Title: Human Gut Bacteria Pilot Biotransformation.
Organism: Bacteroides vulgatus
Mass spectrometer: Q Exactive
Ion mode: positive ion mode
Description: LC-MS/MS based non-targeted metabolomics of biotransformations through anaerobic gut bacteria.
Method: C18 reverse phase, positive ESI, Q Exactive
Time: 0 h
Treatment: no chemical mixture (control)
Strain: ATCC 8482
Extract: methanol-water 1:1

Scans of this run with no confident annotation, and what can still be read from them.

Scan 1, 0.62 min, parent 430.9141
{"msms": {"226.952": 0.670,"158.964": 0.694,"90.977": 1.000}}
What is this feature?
Probably not a sample metabolite as such: salt cluster ion, C6H6O12Na7+. (p = 0.84)

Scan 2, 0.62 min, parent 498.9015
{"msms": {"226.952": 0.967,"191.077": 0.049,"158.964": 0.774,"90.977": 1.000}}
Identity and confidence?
Probably not a sample metabolite as such: salt cluster ion, C7H3O10F6Na6+. (p = 0.96)

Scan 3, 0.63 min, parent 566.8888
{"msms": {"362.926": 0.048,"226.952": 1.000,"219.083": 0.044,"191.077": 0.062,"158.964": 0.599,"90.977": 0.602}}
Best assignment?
Likely inorganic or metal-containing ion. (p = 0.80)

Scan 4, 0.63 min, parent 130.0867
{"msms": {"130.087": [0.457, "C6H12NO2+ (precursor)"],"84.081": [1.000, "C5H10N+ (loss of CH2O2)"],"84.045": [0.461, "C4H6NO+ (loss of C2H6O)"],"70.066": [0.083, "C4H8N+ (loss of C2H4O2)"]}}
Best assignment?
[M+H]+ of C6H11NO2; best candidate, uncertain: Pipecolic acid, O=C(O)C1CCCCN1. (p = 0.70).
Ranked candidates for C6H11NO2 [M+H]+: 0.70 Pipecolic acid, O=C(O)C1CCCCN1 | 0.30 other

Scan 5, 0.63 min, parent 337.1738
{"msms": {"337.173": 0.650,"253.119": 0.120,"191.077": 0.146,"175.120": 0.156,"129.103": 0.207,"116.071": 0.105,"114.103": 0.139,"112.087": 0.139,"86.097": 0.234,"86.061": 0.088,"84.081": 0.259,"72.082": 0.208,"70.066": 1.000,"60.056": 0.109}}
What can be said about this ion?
By mass alone: 129.103 C6H13N2O+, 116.071 C5H10NO2+, 114.103 C5H12N3+, 112.087 C5H10N3+, 86.097 C5H12N+, 86.061 C4H8NO+, 84.081 C5H10N+, 72.082 C4H10N+. Often a marker: 86.097 (leucine or isoleucine immonium), 84.081 (lysine or pipecolate immonium); isomers are possible.

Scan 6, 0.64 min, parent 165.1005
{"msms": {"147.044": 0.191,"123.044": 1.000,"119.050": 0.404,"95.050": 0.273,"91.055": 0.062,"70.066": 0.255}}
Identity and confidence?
Ion C9H13N2O+, likely [M+H]+ of C9H12N2O; structure open. Much of the strong signal is not assigned to this ion.

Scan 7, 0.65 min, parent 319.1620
{"msms": {"200.103": [0.379, "C8H14N3O3+ (loss of C4H9NO3)"],"183.077": [0.349, "C8H11N2O3+ (loss of C4H12N2O3)"],"145.097": [0.262, "C6H13N2O2+ (loss of C6H10N2O4)"],"143.118": [0.297, "C7H15N2O+ (loss of C5H8N2O5)"],"129.103": [1.000, "C6H13N2O+ (loss of C6H10N2O5)"],"116.071": [0.436, "C5H10NO2+"],"110.072": [0.761, "C5H8N3+"],"89.072": [0.521, "C3H9N2O+"],"87.100": 0.265,"86.097": [0.830, "C5H12N+"],"84.081": [0.671, "C5H10N+"],"84.045": [0.275, "C4H6NO+"],"72.082": [0.973, "C4H10N+"],"70.066": [0.727, "C4H8N+"]}}
What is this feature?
Ion formula probably C12H23N4O6+. Another ion of the same compound would help confirm this. (p = 0.81)

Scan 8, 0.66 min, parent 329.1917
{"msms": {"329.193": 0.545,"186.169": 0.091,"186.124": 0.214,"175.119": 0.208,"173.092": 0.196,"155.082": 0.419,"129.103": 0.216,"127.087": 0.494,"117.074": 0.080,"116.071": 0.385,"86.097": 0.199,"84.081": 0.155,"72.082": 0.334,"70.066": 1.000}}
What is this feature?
By mass alone: 129.103 C6H13N2O+, 127.087 C6H11N2O+, 116.071 C5H10NO2+, 86.097 C5H12N+, 84.081 C5H10N+, 72.082 C4H10N+. Often a marker: 86.097 (leucine or isoleucine immonium), 84.081 (lysine or pipecolate immonium); isomers are possible.
